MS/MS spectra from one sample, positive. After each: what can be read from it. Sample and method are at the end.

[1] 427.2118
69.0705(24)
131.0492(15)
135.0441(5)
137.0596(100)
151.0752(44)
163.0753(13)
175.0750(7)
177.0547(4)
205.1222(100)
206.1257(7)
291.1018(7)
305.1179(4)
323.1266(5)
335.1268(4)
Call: By mass alone: 69.0705 C5H9+. RT = 381 s

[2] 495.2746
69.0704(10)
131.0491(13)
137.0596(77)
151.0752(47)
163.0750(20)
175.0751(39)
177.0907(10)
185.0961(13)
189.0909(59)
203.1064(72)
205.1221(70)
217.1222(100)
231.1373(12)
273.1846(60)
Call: By mass alone: 69.0704 C5H9+. RT = 381 s

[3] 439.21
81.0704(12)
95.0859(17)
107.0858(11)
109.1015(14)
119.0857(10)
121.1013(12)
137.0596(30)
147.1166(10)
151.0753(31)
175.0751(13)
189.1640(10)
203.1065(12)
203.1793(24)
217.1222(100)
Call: By mass alone: 147.1166 C11H15+, 119.0857 C9H11+, 109.1015 C8H13+, 107.0858 C8H11+, 95.0859 C7H11+, 81.0704 C6H9+. RT = 382 s

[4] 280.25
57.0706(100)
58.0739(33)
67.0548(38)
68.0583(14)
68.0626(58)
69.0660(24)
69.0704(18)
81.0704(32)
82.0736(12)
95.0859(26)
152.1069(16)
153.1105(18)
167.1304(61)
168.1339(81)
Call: By mass alone: 69.0704 C5H9+, 67.0548 C5H7+, 57.0706 C4H9+. RT = 386 s

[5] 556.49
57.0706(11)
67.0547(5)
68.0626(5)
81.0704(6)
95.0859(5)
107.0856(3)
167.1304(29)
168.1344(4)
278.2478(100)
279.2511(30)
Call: By mass alone: 81.0704 C6H9+, 57.0706 C4H9+. RT = 386 s

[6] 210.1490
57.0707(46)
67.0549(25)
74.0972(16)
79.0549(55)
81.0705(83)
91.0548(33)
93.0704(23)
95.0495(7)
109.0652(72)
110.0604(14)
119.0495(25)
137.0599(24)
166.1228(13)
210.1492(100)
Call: By mass alone: 166.1228 C10H16NO+, 110.0604 C6H8NO+, 109.0652 C7H9O+, 95.0495 C6H7O+, 93.0704 C7H9+, 91.0548 C7H7+, 81.0705 C6H9+, 79.0549 C6H7+, 67.0549 C5H7+. Commonly read as 91.0548 (benzyl or tropylium), though other structures fit. RT = 387 s

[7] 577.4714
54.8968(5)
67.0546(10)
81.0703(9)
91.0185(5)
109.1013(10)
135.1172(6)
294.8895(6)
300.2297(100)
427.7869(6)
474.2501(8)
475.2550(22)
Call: By mass alone: 135.1172 C10H15+, 109.1013 C8H13+, 81.0703 C6H9+, 67.0546 C5H7+. RT = 387 s

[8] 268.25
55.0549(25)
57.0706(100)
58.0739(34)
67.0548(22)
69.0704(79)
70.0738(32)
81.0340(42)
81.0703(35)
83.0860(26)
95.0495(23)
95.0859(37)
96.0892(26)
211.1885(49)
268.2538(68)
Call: By mass alone: 67.0548 C5H7+, 57.0706 C4H9+, 55.0549 C4H7+. RT = 394 s

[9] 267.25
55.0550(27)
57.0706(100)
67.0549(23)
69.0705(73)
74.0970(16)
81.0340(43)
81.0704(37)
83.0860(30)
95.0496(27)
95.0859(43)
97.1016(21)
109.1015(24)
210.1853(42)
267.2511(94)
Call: By mass alone: 67.0549 C5H7+. RT = 396 s

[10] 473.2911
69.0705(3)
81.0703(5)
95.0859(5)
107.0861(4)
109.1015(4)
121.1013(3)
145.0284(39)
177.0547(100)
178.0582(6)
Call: No confident match or formula. RT = 397 s

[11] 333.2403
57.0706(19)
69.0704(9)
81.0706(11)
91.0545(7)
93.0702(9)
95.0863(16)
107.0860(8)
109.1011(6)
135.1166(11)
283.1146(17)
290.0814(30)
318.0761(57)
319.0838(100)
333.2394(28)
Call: By mass alone: 135.1166 C10H15+, 109.1011 C8H13+, 107.0860 C8H11+, 93.0702 C7H9+, 91.0545 C7H7+, 81.0706 C6H9+, 69.0704 C5H9+. RT = 397 s

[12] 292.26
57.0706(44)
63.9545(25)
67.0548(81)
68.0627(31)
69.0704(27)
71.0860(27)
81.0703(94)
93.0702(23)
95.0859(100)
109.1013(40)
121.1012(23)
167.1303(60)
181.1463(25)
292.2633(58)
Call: By mass alone: 81.0703 C6H9+, 71.0860 C5H11+, 69.0704 C5H9+, 67.0548 C5H7+, 57.0706 C4H9+. RT = 401 s

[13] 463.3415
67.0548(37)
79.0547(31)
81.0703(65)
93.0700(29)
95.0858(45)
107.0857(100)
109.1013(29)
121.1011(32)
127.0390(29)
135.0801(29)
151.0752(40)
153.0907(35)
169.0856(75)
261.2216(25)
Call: By mass alone: 127.0390 C6H7O3+, 109.1013 C8H13+, 107.0857 C8H11+, 95.0858 C7H11+, 93.0700 C7H9+, 81.0703 C6H9+, 79.0547 C6H7+, 67.0548 C5H7+. RT = 402 s

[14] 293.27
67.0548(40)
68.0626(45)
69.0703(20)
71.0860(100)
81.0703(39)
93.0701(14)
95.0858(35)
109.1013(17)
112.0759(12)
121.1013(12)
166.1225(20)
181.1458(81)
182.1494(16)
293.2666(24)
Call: By mass alone: 93.0701 C7H9+, 81.0703 C6H9+, 71.0860 C5H11+, 69.0703 C5H9+, 67.0548 C5H7+. RT = 403 s

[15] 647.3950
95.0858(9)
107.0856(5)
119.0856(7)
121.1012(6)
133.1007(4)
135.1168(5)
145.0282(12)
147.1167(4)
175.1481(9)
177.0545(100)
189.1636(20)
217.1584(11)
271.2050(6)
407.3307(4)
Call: By mass alone: 135.1168 C10H15+, 119.0856 C9H11+, 95.0858 C7H11+. RT = 404 s

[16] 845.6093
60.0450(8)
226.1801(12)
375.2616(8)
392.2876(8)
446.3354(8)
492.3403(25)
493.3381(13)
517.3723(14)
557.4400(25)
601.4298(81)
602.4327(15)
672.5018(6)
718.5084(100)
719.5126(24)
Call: By mass alone: 60.0450 C2H6NO+. RT = 405 s

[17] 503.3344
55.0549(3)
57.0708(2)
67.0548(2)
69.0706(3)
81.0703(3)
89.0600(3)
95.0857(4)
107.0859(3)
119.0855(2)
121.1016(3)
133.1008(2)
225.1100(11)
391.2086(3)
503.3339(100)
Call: By mass alone: 119.0855 C9H11+, 107.0859 C8H11+, 95.0857 C7H11+, 89.0600 C4H9O2+, 81.0703 C6H9+, 69.0706 C5H9+, 67.0548 C5H7+, 55.0549 C4H7+. Commonly read as 89.0600 (polyethylene glycol unit), though other structures fit. RT = 406 s

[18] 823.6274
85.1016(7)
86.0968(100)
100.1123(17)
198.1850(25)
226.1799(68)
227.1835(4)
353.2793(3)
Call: By mass alone: 100.1123 C6H14N+, 86.0968 C5H12N+, 85.1016 C6H13+. Commonly read as 86.0968 (leucine or isoleucine immonium), though other structures fit. RT = 407 s

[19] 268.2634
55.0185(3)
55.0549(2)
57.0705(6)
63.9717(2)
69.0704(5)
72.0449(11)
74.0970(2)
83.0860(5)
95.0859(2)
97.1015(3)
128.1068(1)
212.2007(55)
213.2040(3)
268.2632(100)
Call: By mass alone: 97.1015 C7H13+, 83.0860 C6H11+, 72.0449 C3H6NO+, 69.0704 C5H9+, 57.0705 C4H9+, 55.0185 C3H3O+. RT = 407 s

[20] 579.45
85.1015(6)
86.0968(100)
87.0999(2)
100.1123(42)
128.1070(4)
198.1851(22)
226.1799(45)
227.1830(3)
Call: By mass alone: 100.1123 C6H14N+, 86.0968 C5H12N+, 85.1015 C6H13+. Commonly read as 86.0968 (leucine or isoleucine immonium), though other structures fit. RT = 407 s

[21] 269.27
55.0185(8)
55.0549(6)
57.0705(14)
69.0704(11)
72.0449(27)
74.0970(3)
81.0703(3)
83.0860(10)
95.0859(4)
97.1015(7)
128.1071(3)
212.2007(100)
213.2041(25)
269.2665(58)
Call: By mass alone: 69.0704 C5H9+, 57.0705 C4H9+, 55.0549 C4H7+, 55.0185 C3H3O+. RT = 408 s

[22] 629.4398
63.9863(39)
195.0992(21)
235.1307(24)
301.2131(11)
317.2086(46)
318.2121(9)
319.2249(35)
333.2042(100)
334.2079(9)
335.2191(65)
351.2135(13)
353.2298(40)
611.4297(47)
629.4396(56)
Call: No annotation. RT = 415 s

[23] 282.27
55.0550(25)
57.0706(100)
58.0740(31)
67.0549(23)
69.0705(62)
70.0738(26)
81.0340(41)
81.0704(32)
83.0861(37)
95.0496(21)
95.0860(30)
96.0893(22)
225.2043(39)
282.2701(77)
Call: By mass alone: 81.0704 C6H9+, 81.0340 C5H5O+, 69.0705 C5H9+, 67.0549 C5H7+. RT = 416 s

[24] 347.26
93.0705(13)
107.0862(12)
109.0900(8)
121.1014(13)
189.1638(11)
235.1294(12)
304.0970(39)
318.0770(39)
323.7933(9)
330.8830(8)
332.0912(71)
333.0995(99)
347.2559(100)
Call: By mass alone: 107.0862 C8H11+, 93.0705 C7H9+. RT = 416 s

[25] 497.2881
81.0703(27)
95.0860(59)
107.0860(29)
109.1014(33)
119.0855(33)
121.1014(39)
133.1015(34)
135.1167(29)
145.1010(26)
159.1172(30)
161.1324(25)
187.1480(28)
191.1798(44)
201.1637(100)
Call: By mass alone: 161.1324 C12H17+, 159.1172 C12H15+, 145.1010 C11H13+, 135.1167 C10H15+, 133.1015 C10H13+, 119.0855 C9H11+, 109.1014 C8H13+, 107.0860 C8H11+, 95.0860 C7H11+, 81.0703 C6H9+. RT = 420 s

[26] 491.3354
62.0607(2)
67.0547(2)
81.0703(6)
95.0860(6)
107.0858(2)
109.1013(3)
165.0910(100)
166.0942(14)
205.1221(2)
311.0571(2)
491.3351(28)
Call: By mass alone: 95.0860 C7H11+, 81.0703 C6H9+. RT = 421 s

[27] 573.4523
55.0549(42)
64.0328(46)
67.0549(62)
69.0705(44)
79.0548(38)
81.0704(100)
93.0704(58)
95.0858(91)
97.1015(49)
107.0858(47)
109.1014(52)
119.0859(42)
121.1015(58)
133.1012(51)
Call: By mass alone: 133.1012 C10H13+, 119.0859 C9H11+, 109.1014 C8H13+, 107.0858 C8H11+, 97.1015 C7H13+, 95.0858 C7H11+, 93.0704 C7H9+, 81.0704 C6H9+, 79.0548 C6H7+, 69.0705 C5H9+, 67.0549 C5H7+, 55.0549 C4H7+. RT = 433 s

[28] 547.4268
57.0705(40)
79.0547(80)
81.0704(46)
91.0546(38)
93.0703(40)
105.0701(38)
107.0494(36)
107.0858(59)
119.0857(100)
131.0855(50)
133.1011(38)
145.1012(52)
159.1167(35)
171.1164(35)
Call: By mass alone: 159.1167 C12H15+, 145.1012 C11H13+, 133.1011 C10H13+, 131.0855 C10H11+, 119.0857 C9H11+, 107.0858 C8H11+, 107.0494 C7H7O+, 105.0701 C8H9+, 93.0703 C7H9+, 91.0546 C7H7+, 81.0704 C6H9+, 79.0547 C6H7+, 57.0705 C4H9+. Commonly read as 91.0546 (benzyl or tropylium), though other structures fit. RT = 434 s

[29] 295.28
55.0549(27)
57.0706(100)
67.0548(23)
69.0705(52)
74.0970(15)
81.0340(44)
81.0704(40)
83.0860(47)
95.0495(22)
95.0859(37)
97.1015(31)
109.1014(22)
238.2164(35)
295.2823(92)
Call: By mass alone: 95.0859 C7H11+, 95.0495 C6H7O+, 83.0860 C6H11+, 81.0704 C6H9+, 81.0340 C5H5O+, 74.0970 C4H12N+, 69.0705 C5H9+, 67.0548 C5H7+, 57.0706 C4H9+. RT = 437 s

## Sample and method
Organism or sample type: Euphorbiaceae
MS platform: Q-Exactive Plus
Preparation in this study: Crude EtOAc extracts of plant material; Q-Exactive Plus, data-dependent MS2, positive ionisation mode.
Method: Q-Exactive Plus, ddMS2, positive mode
Material: plant crude extract
Extract: ethyl acetate
Setting: New Caledonia
Data set: New Caledonian Euphorbiaceae part1
Keywords: euphorbiaceae, new-caledonia
